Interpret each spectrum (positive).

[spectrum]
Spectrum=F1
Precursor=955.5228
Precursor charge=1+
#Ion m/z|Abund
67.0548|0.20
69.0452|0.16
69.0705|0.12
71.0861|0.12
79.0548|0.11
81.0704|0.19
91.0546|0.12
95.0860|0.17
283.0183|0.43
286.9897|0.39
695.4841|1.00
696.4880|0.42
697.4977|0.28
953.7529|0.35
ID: By mass alone: 95.0860 C7H11+, 91.0546 C7H7+, 81.0704 C6H9+, 79.0548 C6H7+, 71.0861 C5H11+, 69.0705 C5H9+, 69.0452 C3H5N2+, 67.0548 C5H7+. No confident formula. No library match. Retention 5.5 min.

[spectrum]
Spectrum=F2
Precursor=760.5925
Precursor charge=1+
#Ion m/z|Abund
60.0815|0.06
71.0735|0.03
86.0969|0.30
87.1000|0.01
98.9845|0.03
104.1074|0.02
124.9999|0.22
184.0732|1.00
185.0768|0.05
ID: By mass alone: 86.0969 C5H12N+, 60.0815 C3H10N+. No confident formula. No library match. Retention 5.4 min.

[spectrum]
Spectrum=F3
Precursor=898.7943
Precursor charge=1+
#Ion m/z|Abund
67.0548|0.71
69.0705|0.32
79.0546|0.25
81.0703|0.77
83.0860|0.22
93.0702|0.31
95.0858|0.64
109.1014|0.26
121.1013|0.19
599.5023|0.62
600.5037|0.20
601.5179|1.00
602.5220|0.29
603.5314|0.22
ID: By mass alone: 121.1013 C9H13+, 109.1014 C8H13+, 95.0858 C7H11+, 93.0702 C7H9+, 83.0860 C6H11+, 81.0703 C6H9+, 79.0546 C6H7+, 69.0705 C5H9+, 67.0548 C5H7+. No confident formula. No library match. Retention 5.5 min.

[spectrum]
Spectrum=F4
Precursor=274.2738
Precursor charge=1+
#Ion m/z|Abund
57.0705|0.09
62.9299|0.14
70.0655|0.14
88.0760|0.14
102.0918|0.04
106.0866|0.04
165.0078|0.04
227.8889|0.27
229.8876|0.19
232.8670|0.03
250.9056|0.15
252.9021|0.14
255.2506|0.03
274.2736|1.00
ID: Ion formula probably C16H36NO2+. Retention 5.2 min.

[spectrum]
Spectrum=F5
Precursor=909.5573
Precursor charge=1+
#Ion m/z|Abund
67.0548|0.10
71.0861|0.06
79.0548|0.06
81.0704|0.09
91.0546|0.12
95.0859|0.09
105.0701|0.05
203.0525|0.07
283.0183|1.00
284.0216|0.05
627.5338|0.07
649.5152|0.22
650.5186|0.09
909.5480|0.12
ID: By mass alone: 105.0701 C8H9+, 95.0859 C7H11+, 91.0546 C7H7+, 81.0704 C6H9+, 79.0548 C6H7+, 71.0861 C5H11+, 67.0548 C5H7+. No confident formula. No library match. Retention 5.4 min.

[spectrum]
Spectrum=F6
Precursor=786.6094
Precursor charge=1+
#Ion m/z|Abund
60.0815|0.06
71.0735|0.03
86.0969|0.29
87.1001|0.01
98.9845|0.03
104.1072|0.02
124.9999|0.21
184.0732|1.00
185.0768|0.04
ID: By mass alone: 86.0969 C5H12N+, 60.0815 C3H10N+. No confident formula. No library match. Retention 5.4 min.

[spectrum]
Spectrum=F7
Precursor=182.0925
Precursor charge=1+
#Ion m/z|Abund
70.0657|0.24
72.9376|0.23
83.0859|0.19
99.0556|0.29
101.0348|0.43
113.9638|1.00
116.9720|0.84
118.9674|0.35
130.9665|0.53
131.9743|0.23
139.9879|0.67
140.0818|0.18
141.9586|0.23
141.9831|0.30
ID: Ion formula probably C8H12N3O2+. The call may need more than this one scan. Some main peaks are unassigned, so the spectrum may be mixed. Retention 5.4 min.

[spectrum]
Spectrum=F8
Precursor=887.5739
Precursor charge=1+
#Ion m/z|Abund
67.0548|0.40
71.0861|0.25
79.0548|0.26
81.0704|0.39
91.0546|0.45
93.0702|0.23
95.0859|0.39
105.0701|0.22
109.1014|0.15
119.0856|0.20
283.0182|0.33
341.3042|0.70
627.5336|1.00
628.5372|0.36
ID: By mass alone: 119.0856 C9H11+, 109.1014 C8H13+, 105.0701 C8H9+, 95.0859 C7H11+, 93.0702 C7H9+, 91.0546 C7H7+, 81.0704 C6H9+, 79.0548 C6H7+, 71.0861 C5H11+, 67.0548 C5H7+. Often a marker: 91.0546 (benzyl or tropylium); isomers are possible. No confident formula. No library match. Retention 5.5 min.

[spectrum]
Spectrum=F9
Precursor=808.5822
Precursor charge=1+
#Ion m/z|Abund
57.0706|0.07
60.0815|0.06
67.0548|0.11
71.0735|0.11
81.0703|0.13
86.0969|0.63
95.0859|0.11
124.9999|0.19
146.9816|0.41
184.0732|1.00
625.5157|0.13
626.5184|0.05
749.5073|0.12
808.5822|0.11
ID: Ion formula probably C44H84NNaO8P+. Estimated probability 0.52. Retention 5.2 min.
Annotated peaks: 57.0706: C4H9+ | 60.0815: C3H10N+ | 67.0548: C5H7+ | 81.0703: C6H9+ | 86.0969: C5H12N+ | 95.0859: C7H11+ | 146.9816: C2H5NaO4P+ | 749.5073: C41H75NaO8P+ (C3H9N lost) | 808.5822: C44H84NNaO8P+ (precursor)

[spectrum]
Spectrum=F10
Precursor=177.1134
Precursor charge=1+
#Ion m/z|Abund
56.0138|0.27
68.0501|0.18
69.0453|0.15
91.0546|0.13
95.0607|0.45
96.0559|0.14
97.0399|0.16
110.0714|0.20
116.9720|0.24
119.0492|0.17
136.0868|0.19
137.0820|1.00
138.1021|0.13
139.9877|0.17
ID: Ion formula probably C9H13N4+. Estimated probability 0.88. Retention 5.2 min.
Annotated peaks: 68.0501: C4H6N+ | 69.0453: C3H5N2+ | 91.0546: C7H7+ (C2H6N4 lost) | 95.0607: C5H7N2+ (C4H6N2 lost) | 96.0559: C4H6N3+ (C5H7N lost) | 110.0714: C5H8N3+ (C4H5N lost) | 136.0868: C7H10N3+ (C2H3N lost) | 137.0820: C6H9N4+ (C3H4 lost) | 138.1021: C7H12N3+ (C2HN lost)

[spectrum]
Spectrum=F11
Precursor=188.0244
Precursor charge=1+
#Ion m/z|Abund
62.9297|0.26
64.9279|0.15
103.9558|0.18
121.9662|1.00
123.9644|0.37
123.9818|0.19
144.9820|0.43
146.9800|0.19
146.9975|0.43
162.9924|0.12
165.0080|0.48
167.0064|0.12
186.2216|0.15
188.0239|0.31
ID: No confident formula. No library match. Retention 5.4 min.

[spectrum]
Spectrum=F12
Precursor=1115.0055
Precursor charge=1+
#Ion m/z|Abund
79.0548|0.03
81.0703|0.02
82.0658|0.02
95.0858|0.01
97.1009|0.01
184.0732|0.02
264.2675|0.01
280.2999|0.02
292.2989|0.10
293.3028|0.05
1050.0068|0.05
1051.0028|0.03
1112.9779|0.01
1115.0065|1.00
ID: By mass alone: 97.1009 C7H13+, 95.0858 C7H11+, 82.0658 C5H8N+, 81.0703 C6H9+, 79.0548 C6H7+. No confident formula. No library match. Retention 5.2 min.

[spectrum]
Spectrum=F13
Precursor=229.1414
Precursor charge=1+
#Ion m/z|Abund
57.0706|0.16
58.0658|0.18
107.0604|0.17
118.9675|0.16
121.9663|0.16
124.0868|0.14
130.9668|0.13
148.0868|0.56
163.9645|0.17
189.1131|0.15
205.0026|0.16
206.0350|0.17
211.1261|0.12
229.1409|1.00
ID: By mass alone: 148.0868 C8H10N3+, 124.0868 C6H10N3+, 107.0604 C6H7N2+, 58.0658 C3H8N+, 57.0706 C4H9+. No confident formula. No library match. Retention 5.5 min.

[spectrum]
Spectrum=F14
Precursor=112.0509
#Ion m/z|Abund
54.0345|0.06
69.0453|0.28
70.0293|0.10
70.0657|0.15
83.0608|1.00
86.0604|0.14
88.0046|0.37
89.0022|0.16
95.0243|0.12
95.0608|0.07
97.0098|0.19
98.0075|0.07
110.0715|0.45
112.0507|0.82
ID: Likely formula C4H5N3O ([M+H]+, ion C4H6N3O+). Some main peaks are unassigned, so the spectrum may be mixed. Retention 5.5 min.

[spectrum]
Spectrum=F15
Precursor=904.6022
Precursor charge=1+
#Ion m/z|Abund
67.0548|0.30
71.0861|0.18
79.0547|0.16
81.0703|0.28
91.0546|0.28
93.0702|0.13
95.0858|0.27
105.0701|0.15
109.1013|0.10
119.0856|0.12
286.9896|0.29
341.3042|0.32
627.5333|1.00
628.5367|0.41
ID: By mass alone: 119.0856 C9H11+, 109.1013 C8H13+, 105.0701 C8H9+, 95.0858 C7H11+, 93.0702 C7H9+, 91.0546 C7H7+, 81.0703 C6H9+, 79.0547 C6H7+, 71.0861 C5H11+, 67.0548 C5H7+. Often a marker: 91.0546 (benzyl or tropylium); isomers are possible. No confident formula. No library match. Retention 5.5 min.

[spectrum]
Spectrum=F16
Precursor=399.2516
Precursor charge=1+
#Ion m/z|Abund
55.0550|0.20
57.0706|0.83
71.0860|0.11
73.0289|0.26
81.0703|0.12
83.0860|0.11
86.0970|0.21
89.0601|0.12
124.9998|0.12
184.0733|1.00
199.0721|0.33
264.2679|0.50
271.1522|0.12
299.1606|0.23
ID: By mass alone: 89.0601 C4H9O2+, 86.0970 C5H12N+, 83.0860 C6H11+, 81.0703 C6H9+, 73.0289 C3H5O2+, 71.0860 C5H11+, 57.0706 C4H9+, 55.0550 C4H7+. No confident formula. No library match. Retention 5.2 min.

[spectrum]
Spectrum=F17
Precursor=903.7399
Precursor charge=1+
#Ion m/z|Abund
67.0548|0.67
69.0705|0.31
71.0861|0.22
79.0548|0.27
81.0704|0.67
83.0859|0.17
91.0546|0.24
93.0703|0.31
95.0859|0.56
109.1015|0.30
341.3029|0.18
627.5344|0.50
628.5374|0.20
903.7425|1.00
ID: By mass alone: 109.1015 C8H13+, 95.0859 C7H11+, 93.0703 C7H9+, 91.0546 C7H7+, 83.0859 C6H11+, 81.0704 C6H9+, 79.0548 C6H7+, 71.0861 C5H11+, 69.0705 C5H9+, 67.0548 C5H7+. Often a marker: 91.0546 (benzyl or tropylium); isomers are possible. No confident formula. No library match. Retention 5.3 min.

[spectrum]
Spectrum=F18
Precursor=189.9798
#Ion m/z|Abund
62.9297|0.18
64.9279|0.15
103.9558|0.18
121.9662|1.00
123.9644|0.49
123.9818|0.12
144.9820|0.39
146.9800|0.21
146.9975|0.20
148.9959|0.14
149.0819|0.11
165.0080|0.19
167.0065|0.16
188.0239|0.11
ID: No confident formula. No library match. Retention 5.4 min.

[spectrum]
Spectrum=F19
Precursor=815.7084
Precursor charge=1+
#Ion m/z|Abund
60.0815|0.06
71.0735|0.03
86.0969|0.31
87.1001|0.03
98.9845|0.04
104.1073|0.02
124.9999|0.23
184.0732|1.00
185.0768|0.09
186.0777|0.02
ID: By mass alone: 86.0969 C5H12N+, 60.0815 C3H10N+. No confident formula. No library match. Retention 5.5 min.

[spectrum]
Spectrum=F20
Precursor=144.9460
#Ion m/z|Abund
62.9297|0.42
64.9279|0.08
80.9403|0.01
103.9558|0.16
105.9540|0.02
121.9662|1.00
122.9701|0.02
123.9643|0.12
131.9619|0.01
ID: Reads as inorganic or metal-containing ion. Estimated probability 0.65. Retention 5.5 min.

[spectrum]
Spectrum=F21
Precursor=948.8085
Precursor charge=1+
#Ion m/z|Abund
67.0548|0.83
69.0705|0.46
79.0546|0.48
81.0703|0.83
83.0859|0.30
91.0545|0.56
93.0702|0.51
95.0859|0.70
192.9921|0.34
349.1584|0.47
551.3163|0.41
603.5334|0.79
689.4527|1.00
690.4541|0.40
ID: By mass alone: 95.0859 C7H11+, 93.0702 C7H9+, 91.0545 C7H7+, 83.0859 C6H11+, 81.0703 C6H9+, 79.0546 C6H7+, 69.0705 C5H9+, 67.0548 C5H7+. Often a marker: 91.0545 (benzyl or tropylium); isomers are possible. No confident formula. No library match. Retention 5.5 min.

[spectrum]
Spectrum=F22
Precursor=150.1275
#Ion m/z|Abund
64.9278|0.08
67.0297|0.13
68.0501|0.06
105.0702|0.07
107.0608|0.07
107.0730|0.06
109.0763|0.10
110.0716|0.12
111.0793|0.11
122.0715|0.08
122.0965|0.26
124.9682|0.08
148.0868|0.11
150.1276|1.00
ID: Ion formula C10H16N+; adduct and structure open. Retention 5.4 min.

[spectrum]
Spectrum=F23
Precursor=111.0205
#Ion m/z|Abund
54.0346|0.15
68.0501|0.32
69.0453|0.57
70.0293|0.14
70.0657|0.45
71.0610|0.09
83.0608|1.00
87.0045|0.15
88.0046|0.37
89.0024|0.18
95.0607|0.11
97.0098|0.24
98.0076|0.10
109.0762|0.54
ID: No confident formula. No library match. Retention 5.3 min.

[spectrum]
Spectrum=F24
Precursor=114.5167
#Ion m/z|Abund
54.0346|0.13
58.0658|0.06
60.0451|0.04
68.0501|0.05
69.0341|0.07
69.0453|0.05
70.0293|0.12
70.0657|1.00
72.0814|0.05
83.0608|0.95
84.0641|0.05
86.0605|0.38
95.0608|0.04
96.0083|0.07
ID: No confident formula. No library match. Retention 5.4 min.

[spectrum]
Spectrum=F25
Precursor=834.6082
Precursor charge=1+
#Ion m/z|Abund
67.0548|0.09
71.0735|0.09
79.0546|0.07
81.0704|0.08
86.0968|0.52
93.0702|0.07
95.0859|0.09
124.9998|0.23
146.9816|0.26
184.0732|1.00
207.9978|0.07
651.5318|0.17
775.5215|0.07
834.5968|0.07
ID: Ion formula probably C47H90KNO6P+. Another ion of the same compound would help confirm this. Estimated probability 0.85. Retention 5.5 min.
Annotated peaks: 67.0548: C5H7+ | 79.0546: C6H7+ | 81.0704: C6H9+ | 86.0968: C5H12N+ | 93.0702: C7H9+ | 95.0859: C7H11+

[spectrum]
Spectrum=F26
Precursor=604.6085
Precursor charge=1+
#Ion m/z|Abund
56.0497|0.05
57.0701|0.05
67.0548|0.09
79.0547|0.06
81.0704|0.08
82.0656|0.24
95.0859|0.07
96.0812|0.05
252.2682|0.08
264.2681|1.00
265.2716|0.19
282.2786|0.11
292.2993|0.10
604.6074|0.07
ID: By mass alone: 96.0812 C6H10N+, 95.0859 C7H11+, 82.0656 C5H8N+, 81.0704 C6H9+, 79.0547 C6H7+, 67.0548 C5H7+, 57.0701 C4H9+, 56.0497 C3H6N+. No confident formula. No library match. Retention 5.5 min.

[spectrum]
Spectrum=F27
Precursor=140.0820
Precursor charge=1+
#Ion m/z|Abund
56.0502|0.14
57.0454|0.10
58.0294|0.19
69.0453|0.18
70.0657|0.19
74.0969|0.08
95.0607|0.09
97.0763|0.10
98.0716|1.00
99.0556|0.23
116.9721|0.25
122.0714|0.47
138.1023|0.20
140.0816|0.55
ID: Likely formula C6H9N3O ([M+H]+, ion C6H10N3O+). Estimated probability 0.86. Retention 5.4 min.
Annotated peaks: 56.0502: C3H6N+ (C3H4N2O lost) | 57.0454: C2H5N2+ (C4H5NO lost) | 58.0294: C2H4NO+ (C4H6N2 lost) | 69.0453: C3H5N2+ (C3H5NO lost) | 70.0657: C4H8N+ (C2H2N2O lost) | 95.0607: C5H7N2+ (CH3NO lost) | 97.0763: C5H9N2+ (HNCO lost) | 98.0716: C4H8N3+ (C2H2O lost) | 99.0556: C4H7N2O+ (C2H3N lost) | 122.0714: C6H8N3+ (H2O lost) | 140.0816: C6H10N3O+ (precursor)

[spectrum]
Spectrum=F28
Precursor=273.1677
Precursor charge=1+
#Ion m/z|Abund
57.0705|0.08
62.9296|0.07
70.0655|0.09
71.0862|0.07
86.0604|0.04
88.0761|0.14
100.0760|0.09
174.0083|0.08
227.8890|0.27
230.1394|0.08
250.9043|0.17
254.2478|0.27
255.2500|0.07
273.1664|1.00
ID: By mass alone: 88.0761 C4H10NO+, 86.0604 C4H8NO+, 71.0862 C5H11+, 70.0655 C4H8N+, 57.0705 C4H9+. Often a marker: 70.0655 (proline immonium); isomers are possible. No confident formula. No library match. Retention 5.3 min.

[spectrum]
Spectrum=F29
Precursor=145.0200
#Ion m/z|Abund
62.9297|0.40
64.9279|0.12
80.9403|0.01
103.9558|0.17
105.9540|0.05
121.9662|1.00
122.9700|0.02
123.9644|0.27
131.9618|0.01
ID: Reads as inorganic or metal-containing ion. Estimated probability 0.80. Retention 5.5 min.

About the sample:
Mass spectrometer: Q Exactive Plus
Sample: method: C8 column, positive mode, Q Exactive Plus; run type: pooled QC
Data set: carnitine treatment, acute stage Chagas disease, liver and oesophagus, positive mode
